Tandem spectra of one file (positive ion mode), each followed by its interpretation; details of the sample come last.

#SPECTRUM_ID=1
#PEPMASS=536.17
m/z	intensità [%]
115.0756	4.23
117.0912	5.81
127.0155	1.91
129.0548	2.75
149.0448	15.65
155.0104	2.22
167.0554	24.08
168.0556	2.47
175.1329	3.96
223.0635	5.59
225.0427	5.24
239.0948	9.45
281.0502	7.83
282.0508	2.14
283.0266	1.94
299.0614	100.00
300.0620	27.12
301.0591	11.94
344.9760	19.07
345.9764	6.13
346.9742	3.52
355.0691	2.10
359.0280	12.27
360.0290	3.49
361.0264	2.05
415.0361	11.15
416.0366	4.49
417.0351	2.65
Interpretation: Likely siloxane background ion. Estimated probability 0.95. Retention 50.5 min.

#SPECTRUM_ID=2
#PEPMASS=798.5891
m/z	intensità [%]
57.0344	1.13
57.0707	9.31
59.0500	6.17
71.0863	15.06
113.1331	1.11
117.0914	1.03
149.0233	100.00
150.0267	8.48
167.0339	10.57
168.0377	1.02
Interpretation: Fragments with one fitting formula: 71.0863 C5H11+, 59.0500 C3H7O+, 57.0707 C4H9+. No formula scored well. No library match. Retention 50.6 min.

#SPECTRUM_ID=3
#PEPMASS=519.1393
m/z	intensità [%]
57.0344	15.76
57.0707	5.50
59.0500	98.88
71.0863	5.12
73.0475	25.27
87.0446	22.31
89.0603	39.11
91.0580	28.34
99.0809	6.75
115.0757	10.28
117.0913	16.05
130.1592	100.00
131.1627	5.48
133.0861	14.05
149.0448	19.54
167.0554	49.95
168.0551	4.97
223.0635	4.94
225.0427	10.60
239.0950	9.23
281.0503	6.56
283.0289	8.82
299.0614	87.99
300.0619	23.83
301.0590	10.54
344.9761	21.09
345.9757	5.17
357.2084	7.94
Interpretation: Likely siloxane background ion. Estimated probability 0.95. Retention 50.6 min.

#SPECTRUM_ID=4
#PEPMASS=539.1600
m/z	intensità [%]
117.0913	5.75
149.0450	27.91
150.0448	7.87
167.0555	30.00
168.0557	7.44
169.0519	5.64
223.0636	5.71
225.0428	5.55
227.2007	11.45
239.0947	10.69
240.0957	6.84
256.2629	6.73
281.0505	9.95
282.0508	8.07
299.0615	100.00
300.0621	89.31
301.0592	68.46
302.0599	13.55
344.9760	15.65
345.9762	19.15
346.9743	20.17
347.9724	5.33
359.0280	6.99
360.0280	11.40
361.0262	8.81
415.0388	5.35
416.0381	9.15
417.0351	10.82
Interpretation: Fragments with one fitting formula: 169.0519 C9H5N4+, 149.0450 C5H9O5+, 117.0913 C6H13O2+. No formula scored well. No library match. Retention 50.7 min.

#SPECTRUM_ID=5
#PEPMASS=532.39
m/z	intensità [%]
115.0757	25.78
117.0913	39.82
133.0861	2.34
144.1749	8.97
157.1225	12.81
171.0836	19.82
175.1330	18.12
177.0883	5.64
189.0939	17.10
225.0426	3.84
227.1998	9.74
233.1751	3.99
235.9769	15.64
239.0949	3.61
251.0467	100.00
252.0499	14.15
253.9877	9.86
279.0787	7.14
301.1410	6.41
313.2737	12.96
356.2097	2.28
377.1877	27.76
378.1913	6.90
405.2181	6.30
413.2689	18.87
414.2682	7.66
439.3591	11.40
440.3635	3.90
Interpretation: Fragments with one fitting formula: 144.1749 C9H22N+, 117.0913 C6H13O2+, 115.0757 C6H11O2+. No formula scored well. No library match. Retention 50.7 min.

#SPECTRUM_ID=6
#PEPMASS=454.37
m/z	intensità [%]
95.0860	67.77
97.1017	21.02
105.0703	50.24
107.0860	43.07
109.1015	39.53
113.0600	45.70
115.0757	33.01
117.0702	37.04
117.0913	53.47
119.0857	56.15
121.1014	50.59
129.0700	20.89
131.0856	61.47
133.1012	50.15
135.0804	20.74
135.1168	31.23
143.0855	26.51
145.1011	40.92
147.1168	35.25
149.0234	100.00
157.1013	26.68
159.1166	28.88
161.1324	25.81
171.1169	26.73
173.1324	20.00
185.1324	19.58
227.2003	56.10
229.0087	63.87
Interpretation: Fragments with one fitting formula: 131.0856 C10H11+, 129.0700 C10H9+, 121.1014 C9H13+, 119.0857 C9H11+, 117.0913 C6H13O2+, 117.0702 C9H9+, 115.0757 C6H11O2+, 113.0600 C6H9O2+, 109.1015 C8H13+, 107.0860 C8H11+, 105.0703 C8H9+, 97.1017 C7H13+, 95.0860 C7H11+. No formula scored well. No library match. Retention 50.7 min.

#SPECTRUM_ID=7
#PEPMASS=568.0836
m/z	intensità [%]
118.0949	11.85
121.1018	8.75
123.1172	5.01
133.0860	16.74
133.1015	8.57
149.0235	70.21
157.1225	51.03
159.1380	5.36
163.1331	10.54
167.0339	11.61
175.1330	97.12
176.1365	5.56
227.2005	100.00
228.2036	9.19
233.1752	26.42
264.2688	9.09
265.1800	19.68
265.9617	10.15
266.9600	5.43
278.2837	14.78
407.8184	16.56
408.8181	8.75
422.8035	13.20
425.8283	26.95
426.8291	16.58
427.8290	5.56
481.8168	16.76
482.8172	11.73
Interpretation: Fragments with one fitting formula: 123.1172 C9H15+, 121.1018 C9H13+. No formula scored well. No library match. Retention 50.7 min.

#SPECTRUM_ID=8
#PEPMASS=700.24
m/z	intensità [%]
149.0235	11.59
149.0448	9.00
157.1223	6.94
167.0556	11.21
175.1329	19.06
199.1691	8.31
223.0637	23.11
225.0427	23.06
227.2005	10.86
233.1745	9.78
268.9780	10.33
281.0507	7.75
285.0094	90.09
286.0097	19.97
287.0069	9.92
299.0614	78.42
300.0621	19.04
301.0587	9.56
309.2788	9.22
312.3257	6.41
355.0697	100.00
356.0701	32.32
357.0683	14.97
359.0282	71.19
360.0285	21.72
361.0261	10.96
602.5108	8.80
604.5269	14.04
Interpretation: Likely siloxane background ion. Estimated probability 0.95. Retention 50.7 min.

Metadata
Organism: Theonella swinhoei
Acquired on: Q Exactive
Sample metadata: strain: yellow chemotype; material: whole sponge
Title: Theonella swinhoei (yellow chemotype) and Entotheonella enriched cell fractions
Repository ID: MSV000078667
